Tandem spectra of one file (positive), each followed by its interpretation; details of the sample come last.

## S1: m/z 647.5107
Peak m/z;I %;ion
184.072;92;C5H15NO4P+
350.341;27;C23H44NO+
647.508;100;C35H72N2O6P+ precursor
Assignment: Ion C35H72N2O6P+, likely [M+H]+ of C35H71N2O6P; structure open. Confidence 0.96. tR 4.4 min.

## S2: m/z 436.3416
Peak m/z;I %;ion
149.023;98;C8H5O3+
167.033;18;C8H7O4+
279.159;11;C16H23O4+
312.325;100;C20H42NO+
338.339;5;
383.329;34;
383.399;41;
391.283;57;C24H39O4+ (loss of C2H7N)
394.297;5;C23H40NO4+ (loss of C3H6)
436.341;69;C26H46NO4+ precursor
Assignment: Best ion formula, uncertain: C26H46NO4+. Confidence 0.83. tR 4.5 min.

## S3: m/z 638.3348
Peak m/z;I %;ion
223.052;5;C11H12O3P+
271.206;5;C19H27O+
279.115;7;
335.178;9;
453.123;12;C21H27O7P2+
509.185;45;C25H35O7P2+
565.248;36;C29H43O7P2+ (loss of C4H11N)
621.308;100;C33H51O7P2+ (loss of NH3)
638.336;26;C33H54NO7P2+ precursor
Assignment: Best ion formula, uncertain: C33H54NO7P2+. Confidence 0.59. tR 4.7 min.
Ranked candidates for C33H50O7P2 [M+NH4]+: CC(C)(C)c1ccc(OP2OCC3(CO2)COP(=O)(Oc2ccc(C(C)(C)C)cc2C(C)(C)C)OC3)c(C(C)(C)C)c1: 39% | not listed: 61%

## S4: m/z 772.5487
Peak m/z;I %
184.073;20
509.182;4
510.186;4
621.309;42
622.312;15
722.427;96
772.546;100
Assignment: Best ion formula, uncertain: C42H79NO9P+. This scan alone may not settle the call. Much of the strong signal is not assigned to this ion. tR 4.7 min.

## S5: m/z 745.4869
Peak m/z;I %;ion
163.111;5;
219.174;100;C15H23O+
297.279;3;
391.283;23;
413.264;50;C21H37N2O6+
430.386;22;C25H52NO4+
436.341;21;C26H46NO4+
449.337;12;C26H45N2O4+
478.388;25;
728.469;5;
745.485;56;C44H65N4O6+ precursor
Assignment: [M+NH4]+ of C44H61N3O6; best candidate, uncertain: CC(C)(C)c1cc(Cn2c(=O)n(Cc3cc(C(C)(C)C)c(O)c(C(C)(C)C)c3)c(=O)n(Cc3cc(C(C)(C)C)c(O)c(C(C)(C)C)c3)c2=O)ccc1O. This scan alone may not settle the call. Confidence 0.53. tR 4.3 min.
Ranked candidates for C44H61N3O6 [M+NH4]+: CC(C)(C)c1cc(Cn2c(=O)n(Cc3cc(C(C)(C)C)c(O)c(C(C)(C)C)c3)c(=O)n(Cc3cc(C(C)(C)C)c(O)c(C(C)(C)C)c3)c2=O)ccc1O: 53% | not listed: 47%

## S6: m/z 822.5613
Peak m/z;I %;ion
184.073;37;C5H15NO4P+
613.478;8;
647.508;15;
737.469;10;
758.564;15;
778.535;18;C44H77NO8P+ (loss of C2H4O)
796.544;63;C44H79NO9P+ (loss of C2H2)
804.550;100;C46H79NO8P+ (loss of H2O)
822.561;76;C46H81NO9P+ precursor
Assignment: A weak lead: PC 38:6;O, C46H80NO9P, [M+H]+. Confidence 0.62. tR 4.4 min.

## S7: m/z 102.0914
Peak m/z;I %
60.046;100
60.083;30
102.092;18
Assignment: Best ion formula, uncertain: C5H12NO+. Much of the strong signal is not assigned to this ion. tR 4.5 min.

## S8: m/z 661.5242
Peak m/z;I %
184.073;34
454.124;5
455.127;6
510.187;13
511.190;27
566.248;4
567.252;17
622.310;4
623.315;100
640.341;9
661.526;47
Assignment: Composition C36H74N2O6P+; not identified further. This scan alone may not settle the call. Much of the strong signal is not assigned to this ion. tR 4.8 min.

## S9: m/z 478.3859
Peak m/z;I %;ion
88.113;100;C5H14N+
149.024;10;C8H5O3+
167.034;5;C8H7O4+
209.083;4;
279.159;6;C16H23O4+
301.145;3;
391.284;38;C24H39O4+ (loss of C5H13N)
413.266;86;
419.317;4;
436.341;35;C26H46NO4+ (loss of C3H6)
449.338;14;
478.388;27;C29H52NO4+ precursor
Assignment: Best ion formula, uncertain: C29H52NO4+. This scan alone may not settle the call. Confidence 0.74. tR 5.0 min.

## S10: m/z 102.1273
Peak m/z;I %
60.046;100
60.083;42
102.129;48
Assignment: Best ion formula, uncertain: C6H16N+. Much of the strong signal is not assigned to this ion. tR 5.1 min.

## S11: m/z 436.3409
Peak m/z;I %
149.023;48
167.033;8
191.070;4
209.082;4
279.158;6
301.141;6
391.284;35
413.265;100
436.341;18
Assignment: Composition C26H46NO4+; not identified further. This scan alone may not settle the call. tR 5.0 min.

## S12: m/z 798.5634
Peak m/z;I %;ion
149.023;11;C8H5O3+
167.033;4;C8H7O4+
184.073;24;C5H15NO4P+
279.159;5;C16H23O4+
321.314;3;
338.342;25;C22H44NO+
391.283;63;C24H39O4+
739.481;4;
780.552;100;C44H79NO8P+ (loss of H2O)
798.559;74;C44H81NO9P+ precursor
Assignment: Ion C44H81NO9P+, likely [M+H]+ of C44H80NO9P; structure open. Confidence 0.89. tR 4.5 min.

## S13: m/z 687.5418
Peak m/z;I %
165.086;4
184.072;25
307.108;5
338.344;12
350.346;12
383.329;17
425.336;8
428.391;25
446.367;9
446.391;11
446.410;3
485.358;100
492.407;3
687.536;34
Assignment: Best ion formula, uncertain: C38H76N2O6P+. tR 5.1 min.

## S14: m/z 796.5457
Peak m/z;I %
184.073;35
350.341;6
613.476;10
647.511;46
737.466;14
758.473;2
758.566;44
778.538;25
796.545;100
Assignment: Best ion formula, uncertain: C44H79NO9P+. tR 4.4 min.

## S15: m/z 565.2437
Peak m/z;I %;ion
159.079;2;
215.142;3;C15H19O+
223.051;18;C11H12O3P+
241.063;3;
271.204;6;C19H27O+
279.114;11;
297.124;2;
335.177;7;
397.059;4;C17H19O7P2+
453.121;16;C21H27O7P2+
509.183;69;C25H35O7P2+ (loss of C4H8)
565.246;100;C29H43O7P2+ precursor
Assignment: Best ion formula, uncertain: C29H43O7P2+. Confidence 0.58. tR 4.8 min.

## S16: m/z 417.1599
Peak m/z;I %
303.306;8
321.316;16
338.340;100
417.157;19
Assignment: Best ion formula, uncertain: C19H31O6P2+. This scan alone may not settle the call. Much of the strong signal is not assigned to this ion. tR 4.6 min.

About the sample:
Source: Homo sapiens
Material: plasma
Study: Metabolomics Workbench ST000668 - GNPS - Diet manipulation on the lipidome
Tags: Metabolomics Workbench, ST000668, MS analysis
